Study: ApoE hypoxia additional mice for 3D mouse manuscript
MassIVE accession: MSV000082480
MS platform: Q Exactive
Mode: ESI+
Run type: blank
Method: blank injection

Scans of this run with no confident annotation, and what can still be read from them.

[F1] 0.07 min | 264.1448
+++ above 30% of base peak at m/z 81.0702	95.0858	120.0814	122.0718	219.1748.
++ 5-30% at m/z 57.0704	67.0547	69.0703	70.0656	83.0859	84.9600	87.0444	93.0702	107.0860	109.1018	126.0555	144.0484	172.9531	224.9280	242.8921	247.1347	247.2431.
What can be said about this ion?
Tentative composition C11H22NO6+. The call may need more than this one scan.
Peak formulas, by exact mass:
- 57.0704 C4H9+
- 67.0547 C5H7+
- 69.0703 C5H9+
- 70.0656 C4H8N+
- 81.0702 C6H9+
- 83.0859 C6H11+
- 87.0444 C4H7O2+
- 93.0702 C7H9+
- 95.0858 C7H11+
- 107.0860 C8H11+
- 109.1018 C8H13+
- 120.0814 C8H10N+
- 126.0555 C6H8NO2+

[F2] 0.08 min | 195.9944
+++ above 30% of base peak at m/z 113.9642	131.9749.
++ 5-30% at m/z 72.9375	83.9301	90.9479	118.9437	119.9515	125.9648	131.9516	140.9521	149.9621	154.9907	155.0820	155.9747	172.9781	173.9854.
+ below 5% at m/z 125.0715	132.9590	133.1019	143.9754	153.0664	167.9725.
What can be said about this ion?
Likely inorganic or metal-containing ion.

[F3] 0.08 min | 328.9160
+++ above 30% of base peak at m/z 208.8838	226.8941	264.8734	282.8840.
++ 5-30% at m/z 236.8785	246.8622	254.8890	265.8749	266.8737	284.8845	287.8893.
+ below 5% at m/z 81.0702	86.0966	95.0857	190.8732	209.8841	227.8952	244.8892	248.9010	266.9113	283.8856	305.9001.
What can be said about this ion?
Likely inorganic or metal-containing ion.
